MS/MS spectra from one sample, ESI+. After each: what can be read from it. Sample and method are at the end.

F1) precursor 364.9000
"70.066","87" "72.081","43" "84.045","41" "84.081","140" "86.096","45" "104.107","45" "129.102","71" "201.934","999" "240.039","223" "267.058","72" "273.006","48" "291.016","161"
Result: Fragments with one fitting formula: 129.102 C6H13N2O+, 84.081 C5H10N+, 70.066 C4H8N+. Formula: undetermined. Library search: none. Elutes at 0.3 min.

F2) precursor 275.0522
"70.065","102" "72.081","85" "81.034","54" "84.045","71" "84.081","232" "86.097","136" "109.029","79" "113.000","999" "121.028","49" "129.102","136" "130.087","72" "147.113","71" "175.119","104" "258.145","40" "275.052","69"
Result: Mass differences fit C6H10O5 to 113.000. Fragments with one fitting formula: 109.029 C6H5O2+, 84.081 C5H10N+, 84.045 C4H6NO+, 81.034 C5H5O+, 72.081 C4H10N+, 70.065 C4H8N+. Commonly read as 84.081 (lysine or pipecolate immonium), though other structures fit. Formula: undetermined. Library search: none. Elutes at 0.4 min.

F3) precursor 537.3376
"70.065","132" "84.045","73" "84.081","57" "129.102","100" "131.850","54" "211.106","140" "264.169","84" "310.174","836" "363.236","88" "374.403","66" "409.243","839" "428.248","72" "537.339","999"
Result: Fragments with one fitting formula: 129.102 C6H13N2O+, 84.081 C5H10N+, 84.045 C4H6NO+, 70.065 C4H8N+. Commonly read as 70.065 (proline immonium), though other structures fit. Candidate ion formulas, none certain: C25H49N2O10+ (83% of fragment height). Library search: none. Elutes at 0.5 min.

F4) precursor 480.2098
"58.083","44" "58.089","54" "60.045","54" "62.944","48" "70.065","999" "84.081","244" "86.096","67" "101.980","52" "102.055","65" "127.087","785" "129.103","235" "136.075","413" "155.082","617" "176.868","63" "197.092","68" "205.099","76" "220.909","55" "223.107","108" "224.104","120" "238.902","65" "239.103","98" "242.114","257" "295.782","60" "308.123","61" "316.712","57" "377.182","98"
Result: Ion C21H30N5O8+, likely [M+H]+ of C21H29N5O8; structure open. Confidence 0.88. Elutes at 0.5 min.
Candidates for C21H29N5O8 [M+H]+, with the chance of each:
- 20% NCC(=O)N1CCCC1C(=O)NC(CO)C(=O)NC(Cc1ccc(O)cc1)C(=O)NCC(=O)O (in silico)
- 80% none of these
Fragment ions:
- m/z 60.045 C2H6NO+
- m/z 70.065 C4H8N+
- m/z 84.081 C5H10N+
- m/z 86.096 C5H12N+
- m/z 102.055 C4H8NO2+
- m/z 127.087 C6H11N2O+
- m/z 129.103 C6H13N2O+
- m/z 136.075 C8H10NO+
- m/z 155.082 C7H11N2O2+
- m/z 197.092 C9H13N2O3+
- m/z 223.107 C11H15N2O3+
- m/z 224.104 C10H14N3O3+
- m/z 239.103 C11H15N2O4+
- m/z 242.114 C10H16N3O4+
- m/z 377.182 C18H25N4O5+

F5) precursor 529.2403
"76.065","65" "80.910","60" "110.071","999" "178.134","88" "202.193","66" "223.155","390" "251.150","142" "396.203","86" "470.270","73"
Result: Ion formula probably C25H33N6O7+. Confidence 0.61. Elutes at 1.7 min.
Fragment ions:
- m/z 110.071 C5H8N3+
- m/z 178.134 C10H16N3+
- m/z 223.155 C11H19N4O+
- m/z 251.150 C12H19N4O2+

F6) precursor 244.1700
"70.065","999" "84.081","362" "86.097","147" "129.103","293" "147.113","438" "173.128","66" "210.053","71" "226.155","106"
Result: Fragments with one fitting formula: 86.097 C5H12N+, 84.081 C5H10N+, 70.065 C4H8N+. Commonly read as 84.081 (lysine or pipecolate immonium), 70.065 (proline immonium), though other structures fit. Formula: undetermined. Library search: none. Elutes at 1.9 min.

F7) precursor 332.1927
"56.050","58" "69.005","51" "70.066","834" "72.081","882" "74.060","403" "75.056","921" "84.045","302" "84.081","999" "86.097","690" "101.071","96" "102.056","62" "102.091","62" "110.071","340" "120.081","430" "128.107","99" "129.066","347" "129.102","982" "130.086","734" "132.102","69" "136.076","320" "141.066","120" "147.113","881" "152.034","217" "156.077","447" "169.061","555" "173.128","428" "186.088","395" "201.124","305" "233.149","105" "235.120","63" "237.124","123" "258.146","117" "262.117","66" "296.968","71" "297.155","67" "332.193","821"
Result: Ion C13H26N5O5+, likely [M+H]+ of C13H25N5O5; structure open. Likely class: Polypeptides. Confidence 0.89. Elutes at 2.3 min.
Candidates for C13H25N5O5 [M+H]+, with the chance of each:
- 15% Gly-Gln-Lys, NCCCCC(NC(=O)C(CCC(N)=O)NC(=O)CN)C(=O)O
- 85% none of these
Fragment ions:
- m/z 56.050 C3H6N+
- m/z 70.066 C4H8N+
- m/z 72.081 C4H10N+
- m/z 74.060 C3H8NO+
- m/z 75.056 C2H7N2O+
- m/z 84.045 C4H6NO+
- m/z 84.081 C5H10N+
- m/z 86.097 C5H12N+
- m/z 101.071 C4H9N2O+
- m/z 102.056 C4H8NO2+
- m/z 102.091 C5H12NO+
- m/z 110.071 C5H8N3+
- m/z 120.081 C8H10N+
- m/z 128.107 C7H14NO+
- m/z 129.066 C5H9N2O2+
- m/z 129.102 C6H13N2O+
- m/z 130.086 C6H12NO2+
- m/z 132.102 C6H14NO2+
- m/z 136.076 C8H10NO+
- m/z 141.066 C6H9N2O2+
- m/z 147.113 C6H15N2O2+
- m/z 152.034 C7H6NO3+
- m/z 156.077 C6H10N3O2+
- m/z 169.061 C7H9N2O3+
- m/z 173.128 C8H17N2O2+
- m/z 186.088 C7H12N3O3+
- m/z 201.124 C9H17N2O3+
- m/z 233.149 C10H21N2O4+ loss of C3H5N3O
- m/z 235.120 C11H15N4O2+ loss of C2H11NO3
- m/z 237.124 C12H17N2O3+ loss of CH9N3O2
- m/z 258.146 C11H20N3O4+ loss of C2H6N2O
- m/z 297.155 C13H21N4O4+ loss of H2O + NH3
- m/z 332.193 C13H26N5O5+ precursor

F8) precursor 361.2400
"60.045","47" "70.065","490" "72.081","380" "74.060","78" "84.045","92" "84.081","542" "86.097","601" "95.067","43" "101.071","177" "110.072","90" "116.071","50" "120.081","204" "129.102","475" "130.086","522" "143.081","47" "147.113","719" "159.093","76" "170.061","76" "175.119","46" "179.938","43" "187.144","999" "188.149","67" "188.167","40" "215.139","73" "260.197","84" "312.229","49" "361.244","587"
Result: Fragments with one fitting formula: 147.113 C6H15N2O2+, 130.086 C6H12NO2+, 129.102 C6H13N2O+, 120.081 C8H10N+, 116.071 C5H10NO2+, 110.072 C5H8N3+, 101.071 C4H9N2O+, 86.097 C5H12N+, 84.081 C5H10N+, 84.045 C4H6NO+, 74.060 C3H8NO+, 72.081 C4H10N+, 70.065 C4H8N+. Commonly read as 120.081 (phenylalanine immonium), 86.097 (leucine or isoleucine immonium), 84.081 (lysine or pipecolate immonium), though other structures fit. Formula: undetermined. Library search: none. Elutes at 2.9 min.

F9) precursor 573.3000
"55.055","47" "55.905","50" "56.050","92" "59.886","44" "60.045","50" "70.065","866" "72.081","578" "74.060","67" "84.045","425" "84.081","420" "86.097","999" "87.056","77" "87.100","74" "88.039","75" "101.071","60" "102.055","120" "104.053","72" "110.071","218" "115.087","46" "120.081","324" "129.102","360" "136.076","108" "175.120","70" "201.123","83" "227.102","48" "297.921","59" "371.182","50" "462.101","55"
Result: Fragments with one fitting formula: 136.076 C8H10NO+, 120.081 C8H10N+, 110.071 C5H8N3+, 102.055 C4H8NO2+, 101.071 C4H9N2O+, 88.039 C3H6NO2+, 87.056 C3H7N2O+, 86.097 C5H12N+, 84.081 C5H10N+, 84.045 C4H6NO+, 74.060 C3H8NO+, 72.081 C4H10N+, 70.065 C4H8N+, 56.050 C3H6N+. Commonly read as 120.081 (phenylalanine immonium), 110.071 (histidine immonium), 86.097 (leucine or isoleucine immonium), though other structures fit. Formula: undetermined. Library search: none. Elutes at 3.3 min.

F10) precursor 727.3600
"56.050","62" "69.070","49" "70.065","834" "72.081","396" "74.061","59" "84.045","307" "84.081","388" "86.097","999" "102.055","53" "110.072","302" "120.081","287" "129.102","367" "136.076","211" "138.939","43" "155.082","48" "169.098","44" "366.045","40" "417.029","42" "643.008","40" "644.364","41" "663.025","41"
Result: Fragments with one fitting formula: 136.076 C8H10NO+, 129.102 C6H13N2O+, 120.081 C8H10N+, 110.072 C5H8N3+, 102.055 C4H8NO2+, 86.097 C5H12N+, 84.081 C5H10N+, 84.045 C4H6NO+, 74.061 C3H8NO+, 72.081 C4H10N+, 70.065 C4H8N+, 56.050 C3H6N+. Commonly read as 136.076 (tyrosine immonium), 120.081 (phenylalanine immonium), 110.072 (histidine immonium), though other structures fit. Candidate ion formulas, none certain: C30H55N4O16+ (90% of fragment height). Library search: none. Elutes at 3.6 min.

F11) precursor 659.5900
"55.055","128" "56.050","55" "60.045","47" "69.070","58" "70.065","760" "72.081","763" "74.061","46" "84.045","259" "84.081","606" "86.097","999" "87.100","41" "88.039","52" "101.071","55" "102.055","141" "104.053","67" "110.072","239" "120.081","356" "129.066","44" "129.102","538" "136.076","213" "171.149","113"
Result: Fragments with one fitting formula: 171.149 C9H19N2O+, 136.076 C8H10NO+, 129.102 C6H13N2O+, 120.081 C8H10N+, 110.072 C5H8N3+, 102.055 C4H8NO2+, 101.071 C4H9N2O+, 88.039 C3H6NO2+, 86.097 C5H12N+, 84.081 C5H10N+, 84.045 C4H6NO+, 72.081 C4H10N+, 70.065 C4H8N+, 69.070 C5H9+, 56.050 C3H6N+, 55.055 C4H7+. Commonly read as 136.076 (tyrosine immonium), 120.081 (phenylalanine immonium), 110.072 (histidine immonium), though other structures fit. Formula: undetermined. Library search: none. Elutes at 3.8 min.

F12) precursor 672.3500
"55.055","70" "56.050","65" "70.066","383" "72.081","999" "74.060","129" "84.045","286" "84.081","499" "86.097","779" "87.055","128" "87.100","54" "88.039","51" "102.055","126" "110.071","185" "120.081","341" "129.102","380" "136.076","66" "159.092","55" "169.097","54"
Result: Fragments with one fitting formula: 169.097 C8H13N2O2+, 159.092 C10H11N2+, 136.076 C8H10NO+, 129.102 C6H13N2O+, 120.081 C8H10N+, 110.071 C5H8N3+, 102.055 C4H8NO2+, 88.039 C3H6NO2+, 87.055 C3H7N2O+, 86.097 C5H12N+, 84.081 C5H10N+, 84.045 C4H6NO+, 74.060 C3H8NO+, 72.081 C4H10N+, 70.066 C4H8N+, 56.050 C3H6N+, 55.055 C4H7+. Commonly read as 120.081 (phenylalanine immonium), 110.071 (histidine immonium), 86.097 (leucine or isoleucine immonium), though other structures fit. Formula: undetermined. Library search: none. Elutes at 3.9 min.

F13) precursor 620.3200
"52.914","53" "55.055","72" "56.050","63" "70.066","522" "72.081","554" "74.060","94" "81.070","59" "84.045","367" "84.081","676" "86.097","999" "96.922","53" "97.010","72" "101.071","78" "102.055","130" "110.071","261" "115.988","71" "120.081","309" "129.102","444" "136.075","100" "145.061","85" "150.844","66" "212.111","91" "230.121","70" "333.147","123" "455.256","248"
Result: Fragments with one fitting formula: 145.061 C5H9N2O3+, 136.075 C8H10NO+, 129.102 C6H13N2O+, 120.081 C8H10N+, 110.071 C5H8N3+, 102.055 C4H8NO2+, 101.071 C4H9N2O+, 86.097 C5H12N+, 84.081 C5H10N+, 84.045 C4H6NO+, 81.070 C6H9+, 74.060 C3H8NO+, 72.081 C4H10N+, 70.066 C4H8N+, 56.050 C3H6N+, 55.055 C4H7+. Commonly read as 120.081 (phenylalanine immonium), 110.071 (histidine immonium), 86.097 (leucine or isoleucine immonium), though other structures fit. Formula: undetermined. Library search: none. Elutes at 4.1 min.

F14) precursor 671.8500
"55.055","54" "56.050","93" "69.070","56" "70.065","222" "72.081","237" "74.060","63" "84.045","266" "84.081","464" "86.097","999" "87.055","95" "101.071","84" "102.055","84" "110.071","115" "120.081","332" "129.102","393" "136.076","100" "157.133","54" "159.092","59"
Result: Fragments with one fitting formula: 159.092 C10H11N2+, 136.076 C8H10NO+, 129.102 C6H13N2O+, 120.081 C8H10N+, 110.071 C5H8N3+, 102.055 C4H8NO2+, 101.071 C4H9N2O+, 87.055 C3H7N2O+, 86.097 C5H12N+, 84.081 C5H10N+, 84.045 C4H6NO+, 74.060 C3H8NO+, 72.081 C4H10N+, 70.065 C4H8N+, 69.070 C5H9+, 56.050 C3H6N+, 55.055 C4H7+. Commonly read as 120.081 (phenylalanine immonium), 86.097 (leucine or isoleucine immonium), 84.081 (lysine or pipecolate immonium), though other structures fit. Formula: undetermined. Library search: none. Elutes at 4.4 min.

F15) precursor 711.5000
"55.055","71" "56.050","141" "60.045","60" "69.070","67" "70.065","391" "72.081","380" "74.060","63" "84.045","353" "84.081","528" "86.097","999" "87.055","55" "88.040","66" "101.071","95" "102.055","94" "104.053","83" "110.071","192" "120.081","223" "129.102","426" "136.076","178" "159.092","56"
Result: Fragments with one fitting formula: 159.092 C10H11N2+, 136.076 C8H10NO+, 129.102 C6H13N2O+, 120.081 C8H10N+, 110.071 C5H8N3+, 102.055 C4H8NO2+, 101.071 C4H9N2O+, 88.040 C3H6NO2+, 87.055 C3H7N2O+, 86.097 C5H12N+, 84.081 C5H10N+, 84.045 C4H6NO+, 74.060 C3H8NO+, 72.081 C4H10N+, 70.065 C4H8N+, 69.070 C5H9+, 60.045 C2H6NO+, 56.050 C3H6N+, 55.055 C4H7+. Commonly read as 136.076 (tyrosine immonium), 120.081 (phenylalanine immonium), 110.071 (histidine immonium), though other structures fit. Candidate ion formulas, none certain: C35H71N2O12+ (92% of fragment height). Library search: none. Elutes at 4.6 min.

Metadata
Sample origin: Mus musculus
Mass spectrometer: Q Exactive
Method: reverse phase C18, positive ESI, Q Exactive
Extract: methanol-water (1:1)
Data set: ABX 3D Mouse Plates 1-16
MassIVE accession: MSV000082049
